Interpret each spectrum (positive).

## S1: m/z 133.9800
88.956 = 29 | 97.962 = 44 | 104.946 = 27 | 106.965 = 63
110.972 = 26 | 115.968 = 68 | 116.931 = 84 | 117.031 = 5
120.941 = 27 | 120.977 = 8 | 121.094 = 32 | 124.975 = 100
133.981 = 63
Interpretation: Likely inorganic or metal-containing ion. Eluted at 1.0 min.

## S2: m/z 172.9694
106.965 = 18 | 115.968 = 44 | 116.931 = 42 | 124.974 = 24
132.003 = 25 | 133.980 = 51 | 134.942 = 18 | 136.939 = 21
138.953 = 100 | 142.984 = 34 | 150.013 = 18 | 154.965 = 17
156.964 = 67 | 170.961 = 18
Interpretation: Likely inorganic or metal-containing ion. Eluted at 1.0 min.

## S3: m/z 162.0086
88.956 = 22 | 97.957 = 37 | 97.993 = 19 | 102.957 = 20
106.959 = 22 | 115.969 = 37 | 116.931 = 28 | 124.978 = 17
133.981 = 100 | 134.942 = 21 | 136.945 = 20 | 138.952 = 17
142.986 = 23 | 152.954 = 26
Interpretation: Likely inorganic or metal-containing ion. Eluted at 1.0 min.

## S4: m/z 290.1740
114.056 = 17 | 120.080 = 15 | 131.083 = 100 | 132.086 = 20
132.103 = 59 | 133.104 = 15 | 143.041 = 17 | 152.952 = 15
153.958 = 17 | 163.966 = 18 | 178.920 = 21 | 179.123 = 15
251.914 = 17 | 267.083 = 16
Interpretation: No confident match or formula. Eluted at 1.0 min.

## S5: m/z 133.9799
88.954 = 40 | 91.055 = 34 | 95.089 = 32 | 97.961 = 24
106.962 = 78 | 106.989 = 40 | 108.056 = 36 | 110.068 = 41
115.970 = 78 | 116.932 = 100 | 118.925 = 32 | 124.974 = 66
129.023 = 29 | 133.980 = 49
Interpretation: Likely inorganic or metal-containing ion. Eluted at 1.0 min.

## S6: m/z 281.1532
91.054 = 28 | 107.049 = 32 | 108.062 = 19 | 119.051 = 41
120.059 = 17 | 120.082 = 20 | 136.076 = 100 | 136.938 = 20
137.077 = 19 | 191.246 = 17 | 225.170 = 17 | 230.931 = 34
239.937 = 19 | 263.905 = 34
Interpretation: Tentative composition C14H21N2O4+. A better scan would help confirm this. Much of the strong signal is not assigned to this ion. Eluted at 1.0 min.

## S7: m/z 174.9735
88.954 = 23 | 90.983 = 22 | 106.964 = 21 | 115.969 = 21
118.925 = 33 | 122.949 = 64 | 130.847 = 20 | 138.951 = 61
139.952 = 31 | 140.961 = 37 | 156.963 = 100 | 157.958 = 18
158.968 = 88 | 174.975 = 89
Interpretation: Likely inorganic or metal-containing ion. Eluted at 1.0 min.

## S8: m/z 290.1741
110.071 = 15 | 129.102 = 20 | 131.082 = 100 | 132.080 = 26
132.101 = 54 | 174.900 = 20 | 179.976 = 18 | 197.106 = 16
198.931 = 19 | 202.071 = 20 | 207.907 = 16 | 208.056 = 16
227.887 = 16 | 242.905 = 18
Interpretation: Not annotated. Eluted at 1.1 min.

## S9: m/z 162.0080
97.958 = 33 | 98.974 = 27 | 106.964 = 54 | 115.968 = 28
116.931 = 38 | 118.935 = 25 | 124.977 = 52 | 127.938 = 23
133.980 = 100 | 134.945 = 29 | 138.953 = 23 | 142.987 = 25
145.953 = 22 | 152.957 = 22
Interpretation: Likely inorganic or metal-containing ion. Eluted at 1.1 min.

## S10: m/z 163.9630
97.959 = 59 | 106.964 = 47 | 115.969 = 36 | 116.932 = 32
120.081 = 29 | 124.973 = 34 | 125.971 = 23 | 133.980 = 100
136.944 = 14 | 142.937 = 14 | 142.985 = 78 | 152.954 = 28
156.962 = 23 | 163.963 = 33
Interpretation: Likely inorganic or metal-containing ion. Eluted at 1.1 min.

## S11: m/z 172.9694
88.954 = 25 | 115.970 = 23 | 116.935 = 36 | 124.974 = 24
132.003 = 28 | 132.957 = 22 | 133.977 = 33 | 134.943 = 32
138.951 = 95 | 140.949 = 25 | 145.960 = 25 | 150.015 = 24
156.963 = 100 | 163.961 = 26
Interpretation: Likely inorganic or metal-containing ion. Eluted at 1.1 min.

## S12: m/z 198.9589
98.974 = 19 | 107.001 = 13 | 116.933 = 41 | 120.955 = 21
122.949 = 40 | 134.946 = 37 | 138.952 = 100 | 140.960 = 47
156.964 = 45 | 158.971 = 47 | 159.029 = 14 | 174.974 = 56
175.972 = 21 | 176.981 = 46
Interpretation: Likely inorganic or metal-containing ion. Eluted at 1.1 min.

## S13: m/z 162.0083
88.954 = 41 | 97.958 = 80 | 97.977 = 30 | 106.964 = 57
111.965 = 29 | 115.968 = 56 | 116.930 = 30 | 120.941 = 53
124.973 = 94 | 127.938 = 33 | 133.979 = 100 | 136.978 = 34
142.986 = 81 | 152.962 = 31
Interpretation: Likely inorganic or metal-containing ion. Eluted at 1.1 min.

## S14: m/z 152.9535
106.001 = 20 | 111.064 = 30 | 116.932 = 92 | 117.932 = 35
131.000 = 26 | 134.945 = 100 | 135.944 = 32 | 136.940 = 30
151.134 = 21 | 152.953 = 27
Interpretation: Likely inorganic or metal-containing ion. A better scan would help confirm this. Eluted at 1.1 min.

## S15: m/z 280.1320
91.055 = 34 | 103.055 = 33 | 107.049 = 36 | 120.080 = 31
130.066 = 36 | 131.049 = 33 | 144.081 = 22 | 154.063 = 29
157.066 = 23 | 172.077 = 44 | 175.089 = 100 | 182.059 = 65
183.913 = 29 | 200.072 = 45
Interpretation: No confident match or formula. Eluted at 1.1 min.

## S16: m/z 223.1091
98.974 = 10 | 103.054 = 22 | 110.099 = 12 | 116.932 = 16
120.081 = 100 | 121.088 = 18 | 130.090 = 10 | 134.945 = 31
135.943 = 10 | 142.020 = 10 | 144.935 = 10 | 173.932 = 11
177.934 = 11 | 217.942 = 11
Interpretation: Tentative composition C11H15N2O3+. Eluted at 1.1 min.
Peaks: 103.054: C8H7+ loss of C3H8N2O3 | 120.081: C8H10N+ loss of C3H5NO3 | 121.088: C8H11N+•

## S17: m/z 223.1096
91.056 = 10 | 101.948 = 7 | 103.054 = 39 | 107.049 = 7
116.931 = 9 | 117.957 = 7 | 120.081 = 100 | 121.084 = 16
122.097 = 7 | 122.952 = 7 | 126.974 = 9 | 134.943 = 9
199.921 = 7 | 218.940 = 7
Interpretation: Likely formula C11H14N2O3 ([M+H]+, ion C11H15N2O3+). Likely class: Carboxylic acids and derivatives. Eluted at 1.2 min.
Possible structures for C11H14N2O3 [M+H]+ (probability): 2-(methylcarbamoylamino)-3-phenylpropanoic acid, CNC(=O)NC(Cc1ccccc1)C(=O)O (14%) | Glycyl-phenylalanine, NCC(=O)NC(Cc1ccccc1)C(=O)O (9%) | 2-acetamido-N-hydroxy-3-phenylpropanamide, CC(=O)NC(Cc1ccccc1)C(=O)NO (6%) | something else (71%)
Peaks: 120.081: C8H10N+ loss of C3H5NO3 | 122.097: C8H12N+ loss of C3H3NO3

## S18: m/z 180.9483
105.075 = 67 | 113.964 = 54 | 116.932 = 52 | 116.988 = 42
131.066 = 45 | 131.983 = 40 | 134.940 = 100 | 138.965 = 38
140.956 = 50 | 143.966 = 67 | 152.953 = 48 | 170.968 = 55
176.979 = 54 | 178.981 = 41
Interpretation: Likely inorganic or metal-containing ion. Eluted at 1.2 min.

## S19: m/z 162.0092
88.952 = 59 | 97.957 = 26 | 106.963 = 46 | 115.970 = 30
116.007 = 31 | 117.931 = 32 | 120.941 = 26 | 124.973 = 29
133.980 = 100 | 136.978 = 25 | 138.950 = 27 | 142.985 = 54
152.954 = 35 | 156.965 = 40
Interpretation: Likely inorganic or metal-containing ion. A better scan would help confirm this. Eluted at 1.2 min.

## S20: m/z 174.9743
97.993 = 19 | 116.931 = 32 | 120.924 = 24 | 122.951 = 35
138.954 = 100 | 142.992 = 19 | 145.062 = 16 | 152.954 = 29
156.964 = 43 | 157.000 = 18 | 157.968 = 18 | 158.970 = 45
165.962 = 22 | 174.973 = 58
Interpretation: Likely inorganic or metal-containing ion. A better scan would help confirm this. Eluted at 1.2 min.

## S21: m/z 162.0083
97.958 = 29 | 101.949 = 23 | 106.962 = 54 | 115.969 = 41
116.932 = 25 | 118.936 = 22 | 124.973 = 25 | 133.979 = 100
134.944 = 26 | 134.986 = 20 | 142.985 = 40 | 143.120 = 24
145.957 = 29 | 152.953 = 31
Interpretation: Likely inorganic or metal-containing ion. Eluted at 1.2 min.

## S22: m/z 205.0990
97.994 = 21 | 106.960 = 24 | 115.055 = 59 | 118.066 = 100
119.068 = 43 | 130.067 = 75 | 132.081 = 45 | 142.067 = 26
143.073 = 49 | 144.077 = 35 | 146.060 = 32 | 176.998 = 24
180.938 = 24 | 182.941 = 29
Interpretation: Likely formula C11H12N2O2 ([M+H]+, ion C11H13N2O2+). Much of the strong signal is not assigned to this ion. Eluted at 1.2 min.

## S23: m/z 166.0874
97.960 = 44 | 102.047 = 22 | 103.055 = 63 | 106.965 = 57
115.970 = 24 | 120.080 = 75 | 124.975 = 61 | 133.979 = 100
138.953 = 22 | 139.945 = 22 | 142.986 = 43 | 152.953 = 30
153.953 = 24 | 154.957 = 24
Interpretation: The ion is C9H12NO2+. Much of the strong signal is not assigned to this ion. Eluted at 1.2 min.

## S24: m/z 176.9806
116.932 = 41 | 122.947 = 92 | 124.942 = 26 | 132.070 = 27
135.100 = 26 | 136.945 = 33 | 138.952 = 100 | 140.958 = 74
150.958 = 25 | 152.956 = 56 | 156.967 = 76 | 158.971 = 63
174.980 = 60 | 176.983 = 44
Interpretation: Likely inorganic or metal-containing ion. Eluted at 1.2 min.

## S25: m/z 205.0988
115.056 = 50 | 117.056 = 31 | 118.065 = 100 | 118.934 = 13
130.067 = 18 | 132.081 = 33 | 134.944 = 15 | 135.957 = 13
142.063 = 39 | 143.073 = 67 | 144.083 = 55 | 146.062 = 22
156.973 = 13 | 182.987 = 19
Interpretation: Likely formula C11H12N2O2 ([M+H]+, ion C11H13N2O2+). Much of the strong signal is not assigned to this ion. Eluted at 1.3 min.

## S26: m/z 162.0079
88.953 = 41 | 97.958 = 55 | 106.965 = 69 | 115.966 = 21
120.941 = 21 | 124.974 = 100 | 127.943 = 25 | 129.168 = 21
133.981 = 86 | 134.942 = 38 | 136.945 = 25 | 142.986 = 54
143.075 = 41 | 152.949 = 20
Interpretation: Likely inorganic or metal-containing ion. Eluted at 1.3 min.

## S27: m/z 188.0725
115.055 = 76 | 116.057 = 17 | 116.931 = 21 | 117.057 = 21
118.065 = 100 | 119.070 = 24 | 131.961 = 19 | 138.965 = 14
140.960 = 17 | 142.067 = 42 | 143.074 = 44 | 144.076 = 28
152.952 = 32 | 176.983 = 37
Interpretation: The ion is C11H10NO2+. Much of the strong signal is not assigned to this ion. Eluted at 1.3 min.

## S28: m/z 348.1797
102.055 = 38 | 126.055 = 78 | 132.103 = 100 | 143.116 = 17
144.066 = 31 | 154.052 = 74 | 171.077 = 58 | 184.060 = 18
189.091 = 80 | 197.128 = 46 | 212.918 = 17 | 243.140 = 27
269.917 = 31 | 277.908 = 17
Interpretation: Tentative composition C14H26N3O7+. Eluted at 1.3 min.

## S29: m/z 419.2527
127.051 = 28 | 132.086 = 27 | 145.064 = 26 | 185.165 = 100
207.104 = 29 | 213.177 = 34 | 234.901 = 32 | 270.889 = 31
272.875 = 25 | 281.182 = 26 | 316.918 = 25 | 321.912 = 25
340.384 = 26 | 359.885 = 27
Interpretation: No confident match or formula. Eluted at 1.3 min.

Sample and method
Sample origin: Homo sapiens
MS platform: maXis
Preparation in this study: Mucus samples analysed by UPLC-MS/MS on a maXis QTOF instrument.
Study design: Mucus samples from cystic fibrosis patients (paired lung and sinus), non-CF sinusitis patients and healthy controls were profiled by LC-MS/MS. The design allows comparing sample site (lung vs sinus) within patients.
Sample metadata: material: sinus mucus
Project: CF sinusitis samples
Repository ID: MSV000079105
